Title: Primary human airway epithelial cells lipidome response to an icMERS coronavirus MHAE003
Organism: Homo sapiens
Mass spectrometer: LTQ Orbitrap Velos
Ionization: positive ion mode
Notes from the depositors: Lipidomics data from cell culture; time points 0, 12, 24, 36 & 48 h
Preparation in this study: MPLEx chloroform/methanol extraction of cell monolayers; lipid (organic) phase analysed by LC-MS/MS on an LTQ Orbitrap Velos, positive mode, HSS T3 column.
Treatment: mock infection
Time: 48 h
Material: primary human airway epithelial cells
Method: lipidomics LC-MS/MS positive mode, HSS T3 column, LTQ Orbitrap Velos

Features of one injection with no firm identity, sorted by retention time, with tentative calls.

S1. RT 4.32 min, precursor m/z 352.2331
113.0597 100 C6H9O2+
97.0648 84 C6H9O+
131.0702 67 C6H11O3+
101.0598 48 C5H9O2+
123.0804 41 C8H11O+
99.0440 32 C5H7O2+
111.0803 30 C7H11O+
95.0855 30 C7H11+
352.2358 27 precursor
137.0962 15 C9H13O+
306.2063 12
141.0906 11 C8H13O2+
179.1070 10 C11H15O2+ loss of C5H19NO5
121.1014 7 C9H13+
93.0698 7 C7H9+
107.0511 6
275.8974 6
169.8849 5
99.9826 5
119.0837 5
Interpretation: C16H34NO7+; most likely C16H30O7 as [M+NH4]+. No structure assigned.

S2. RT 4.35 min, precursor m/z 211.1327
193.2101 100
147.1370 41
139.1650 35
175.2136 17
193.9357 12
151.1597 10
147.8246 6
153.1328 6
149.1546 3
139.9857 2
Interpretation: The ion is C12H19O3+. A better scan would help confirm this. Some main peaks are unassigned, so the spectrum may be mixed.

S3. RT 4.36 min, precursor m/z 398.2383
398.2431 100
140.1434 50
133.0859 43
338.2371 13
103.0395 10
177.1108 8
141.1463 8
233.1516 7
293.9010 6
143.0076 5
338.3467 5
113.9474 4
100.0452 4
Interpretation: Fragments with one fitting formula: 140.1434 C9H18N+, 103.0395 C4H7O3+. No confident formula. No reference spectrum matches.

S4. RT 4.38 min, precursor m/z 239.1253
163.0728 100 C8H12NaO2+ loss of C3H8O2
239.1259 12 precursor
177.0884 7 C9H14NaO2+ loss of C2H6O2
209.1144 7 C10H18NaO3+ loss of CH2O
139.0727 3
181.0854 3
Interpretation: Best ion formula, uncertain: C11H20NaO4+. This spectrum alone may not be enough to confirm it.

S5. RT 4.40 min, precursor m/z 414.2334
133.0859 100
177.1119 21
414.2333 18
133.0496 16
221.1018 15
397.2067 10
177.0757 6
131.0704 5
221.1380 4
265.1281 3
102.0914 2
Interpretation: Ranked ion formulas (unconfirmed): C17H36NO10+ (score 0.58, explains 93%). Top candidate: [M+NH4]+ of C17H32O10. Under C17H36NO10+: peaks explained: 397.2067 C17H33O10+, 221.1018 C9H17O6+, 177.1119 C8H17O4+, 177.0757 C7H13O5+, 133.0859 C6H13O3+, 133.0496 C5H9O4+, 131.0704 C6H11O3+. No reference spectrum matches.

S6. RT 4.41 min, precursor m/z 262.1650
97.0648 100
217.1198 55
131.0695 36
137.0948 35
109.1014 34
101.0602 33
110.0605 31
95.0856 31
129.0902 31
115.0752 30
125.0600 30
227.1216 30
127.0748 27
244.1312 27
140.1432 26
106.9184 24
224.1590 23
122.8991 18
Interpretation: Fragments with one fitting formula: 140.1432 C9H18N+, 109.1014 C8H13+, 101.0602 C5H9O2+, 95.0856 C7H11+. No confident formula. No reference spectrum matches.

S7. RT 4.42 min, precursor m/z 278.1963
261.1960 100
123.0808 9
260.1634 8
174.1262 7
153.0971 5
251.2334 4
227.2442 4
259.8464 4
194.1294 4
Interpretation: No confident formula. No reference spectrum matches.

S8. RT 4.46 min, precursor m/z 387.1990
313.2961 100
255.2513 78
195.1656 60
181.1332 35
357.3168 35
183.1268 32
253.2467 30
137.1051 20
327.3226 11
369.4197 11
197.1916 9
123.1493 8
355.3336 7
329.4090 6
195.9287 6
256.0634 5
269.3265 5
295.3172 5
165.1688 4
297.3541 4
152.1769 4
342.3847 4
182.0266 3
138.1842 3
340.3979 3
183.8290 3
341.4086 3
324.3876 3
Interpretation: Best ion formula, uncertain: C17H32NaO8+. A better scan would help confirm this. Some main peaks are unassigned, so the spectrum may be mixed.

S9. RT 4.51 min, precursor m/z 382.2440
140.1433 100
183.1492 7
205.1264 6
204.1224 6 C9H18NO4+ loss of C8H18O4
354.3735 6
185.1640 4
97.0648 3
126.9383 2
285.2048 2
Interpretation: Best ion formula, uncertain: C17H36NO8+. This ion alone may not settle the call.

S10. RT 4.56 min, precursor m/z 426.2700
97.0648 100 C6H9O+
210.1849 96 C13H24NO+
99.0440 71 C5H7O2+
211.1880 64
227.2118 58
113.0598 49 C6H9O2+
101.0598 42 C5H9O2+
111.0805 40 C7H11O+
123.0804 34 C8H11O+
182.1536 31 C11H20NO+
228.2152 26
199.1798 23
131.0704 22 C6H11O3+
115.0752 21 C6H11O2+
95.0859 21 C7H11+
125.0599 15 C7H9O2+
157.0853 15 C8H13O3+
183.1572 13
141.0906 10 C8H13O2+
391.3022 10
109.1009 10 C8H13+
171.1010 9 C9H15O3+
408.3314 9
119.0859 9 C9H11+
137.0958 8 C9H13O+
198.1486 8 C11H20NO2+
390.3268 7
209.1487 7
Interpretation: Best ion formula, uncertain: C19H40NO9+. A better scan would help confirm this.

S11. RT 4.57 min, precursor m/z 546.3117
133.0858 100 C6H13O3+
177.1118 19 C8H17O4+
133.0495 13 C5H9O4+
546.3102 9 precursor
221.1014 7 C9H17O6+
131.0701 7 C6H11O3+
175.0962 5 C8H15O4+
117.0911 5 C6H13O2+
177.0760 3
115.0753 3
113.0598 2
Interpretation: C23H48NO13+; most likely C23H44O13 as [M+NH4]+. No structure assigned.
Candidates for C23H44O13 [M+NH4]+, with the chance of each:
  C=COCCOCCOCCOCCOCCOCCOCCOCCOCCOCCOC(=O)O (in silico), p=0.09
  O=CCOCCOCCOCCOCCOCCOCCOCCOCCOCCOCCC(=O)O, p=0.04
  CC(=O)OCCOCCOCCOCCOCCOCCOCCOCCOCCOCCC(=O)O, p=0.03
  C=COC(=O)OCCOCCOCCOCCOCCOCCOCCOCCOCCOCCO (in silico), p=0.03
  none of these, p=0.81

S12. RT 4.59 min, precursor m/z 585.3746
585.3737 100 precursor
102.0913 20 C5H12NO+
202.1070 15 C9H16NO4+
284.1853 15 C15H26NO4+
184.1693 11 C11H22NO+
385.2690 9 C20H37N2O5+
302.1960 5 C15H28NO5+
402.2121 4 C19H32NO8+ loss of C11H21NO
467.3481 4 C26H47N2O5+ loss of C4H6O4
485.3576 3 C26H49N2O6+ loss of C4H4O3
485.2860 3 C24H41N2O8+ loss of C6H12O
123.1168 2 C9H15+
166.1591 1 C11H20N+
128.1068 1 C7H14NO+
209.1497 1
228.1229 1
445.2539 1
Interpretation: C30H53N2O9+; most likely C30H52N2O9 as [M+H]+. No structure assigned.

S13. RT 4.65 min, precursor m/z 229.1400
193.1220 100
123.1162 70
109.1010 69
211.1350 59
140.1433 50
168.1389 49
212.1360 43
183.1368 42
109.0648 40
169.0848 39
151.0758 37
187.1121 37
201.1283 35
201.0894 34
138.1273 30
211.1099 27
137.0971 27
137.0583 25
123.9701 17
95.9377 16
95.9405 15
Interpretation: Fragments with one fitting formula: 138.1273 C9H16N+. No confident formula. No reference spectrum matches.

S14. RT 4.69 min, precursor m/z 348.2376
113.0597 100 C6H9O2+
348.2383 82 precursor
127.0752 59 C7H11O2+
167.1064 49 C10H15O2+ loss of C7H19NO4
99.0440 40 C5H7O2+
123.0802 38 C8H11O+
99.0804 38 C6H11O+
97.0649 27 C6H9O+
101.0596 24 C5H9O2+
136.0616 22
111.0804 22 C7H11O+
139.1117 18 C9H15O+
121.1012 16 C9H13+
157.0858 15 C8H13O3+ loss of C9H21NO3
107.0852 14 C8H11+
125.0957 14 C8H13O+
149.0955 14 C10H13O+ loss of C7H21NO5
251.1644 11 C15H23O3+ loss of C2H11NO3
115.0753 11 C6H11O2+
185.1165 10 C10H17O3+ loss of C7H17NO3
109.0650 7 C7H9O+
285.1683 7 C15H25O5+ loss of C2H9NO
139.0751 6 C8H11O2+
217.1943 5 C16H25+ loss of CH9NO6
287.9227 5
232.7899 5
119.0839 5
207.1389 5
Interpretation: Best ion formula, uncertain: C17H34NO6+.

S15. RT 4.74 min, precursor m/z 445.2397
445.2396 100 precursor
195.0988 61 C9H16NaO3+
253.1409 59 C12H22NaO4+ loss of C8H16O5
181.0833 45 C8H14NaO3+
371.2040 44
313.1620 32 C14H26NaO6+ loss of C6H12O3
239.1251 26 C11H20NaO4+
311.1826 19 C15H28NaO5+ loss of C5H10O4
183.0624 17 C7H12NaO4+
137.0571 14 C6H10NaO2+
237.1455 13 C12H22NaO3+
123.0415 12 C5H8NaO2+
297.1672 11 C14H26NaO5+ loss of C6H12O4
139.0729 10 C6H12NaO2+
255.1198 8 C11H20NaO5+ loss of C9H18O4
140.0805 5
197.0777 5 C8H14NaO4+
151.0729 4 C7H12NaO2+
138.0650 4
193.1199 4 C10H18NaO2+
197.1145 3 C9H18NaO3+
179.1043 3 C9H16NaO2+
359.0283 3
235.1306 3 C12H20NaO3+
295.1506 3 C14H24NaO5+ loss of C6H14O4
353.1917 2 C17H30NaO6+ loss of C3H8O3
385.2529 2
415.1950 2
Interpretation: Best ion formula, uncertain: C20H38NaO9+.

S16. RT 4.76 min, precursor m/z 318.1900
102.0913 100
103.0946 44
99.0441 40 C5H7O2+
124.1200 27
123.1167 24 C9H15+ loss of C6H13NO6
97.0648 22 C6H9O+
157.0856 15 C8H13O3+ loss of C7H15NO3
115.0750 11 C6H11O2+
123.0801 8 C8H11O+ loss of C7H17NO5
95.0855 7 C7H11+
113.0606 6 C6H9O2+
137.0959 6 C9H13O+ loss of C6H15NO5
104.0954 6
101.0597 6 C5H9O2+
115.0383 4 C5H7O3+
111.0806 4
128.1069 3
125.0595 3
109.1003 3
109.0661 3
111.0452 3
185.1746 2
120.0739 2
256.0060 2
153.0916 2
Interpretation: Best ion formula, uncertain: C15H28NO6+.

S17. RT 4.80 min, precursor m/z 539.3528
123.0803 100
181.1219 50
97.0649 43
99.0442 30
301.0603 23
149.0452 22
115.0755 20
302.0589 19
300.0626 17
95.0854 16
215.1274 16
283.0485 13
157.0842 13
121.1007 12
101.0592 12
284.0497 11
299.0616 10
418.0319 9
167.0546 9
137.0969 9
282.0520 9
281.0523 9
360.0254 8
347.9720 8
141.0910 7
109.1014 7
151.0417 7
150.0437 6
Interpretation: Fragments with one fitting formula: 137.0969 C9H13O+, 121.1007 C9H13+, 109.1014 C8H13+, 95.0854 C7H11+. No confident formula. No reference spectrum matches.

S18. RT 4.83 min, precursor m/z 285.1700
239.1639 100 C14H23O3+ loss of CH2O2
123.1168 67 C9H15+ loss of C6H10O5
221.1517 56
151.0736 55
138.1277 47
197.0795 35 C10H13O4+ loss of C5H12O
150.0547 35
267.1573 33 C15H23O4+ loss of H2O
123.0805 33 C8H11O+ loss of C7H14O4
165.0908 32 C10H13O2+ loss of C5H12O3
253.1765 29
196.0962 26
156.1385 24
151.1481 23 C11H19+ loss of C4H6O5
169.0857 23 C9H13O3+ loss of C6H12O2
179.1041 22
140.1431 21
137.0596 21 C8H9O2+ loss of C7H16O3
141.0909 20 C8H13O2+ loss of C7H12O3
107.0854 18 C8H11+ loss of C7H14O5
121.1011 18 C9H13+ loss of C6H12O5
249.1482 17 C15H21O3+ loss of 2 H2O
183.0997 16
135.0805 16 C9H11O+ loss of C6H14O4
267.2060 15
140.1062 14
267.1242 14
97.0647 14 C6H9O+ loss of C9H16O4
Interpretation: Best ion formula, uncertain: C15H25O5+. This ion alone may not settle the call.

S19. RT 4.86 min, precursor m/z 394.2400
209.1167 100 C12H17O3+ loss of C6H19NO5
233.1501 26
123.0802 24 C8H11O+
97.0647 22 C6H9O+
101.0597 19 C5H9O2+
234.1539 17
99.0802 17 C6H11O+
121.1015 15 C9H13+
99.0439 14 C5H7O2+
131.0702 13 C6H11O3+
113.0597 12 C6H9O2+
95.0862 12 C7H11+
364.2677 11
115.0753 9 C6H11O2+
377.2567 8
125.0598 7 C7H9O2+
165.0908 7 C10H13O2+
293.1800 7
135.0788 7
137.0963 6 C9H13O+
318.3918 6
363.2618 6
141.0907 5 C8H13O2+
139.1121 5 C9H15O+
274.0586 5
212.0056 5
157.0280 5
98.1244 5
Interpretation: Best ion formula, uncertain: C18H36NO8+. This ion alone may not settle the call.
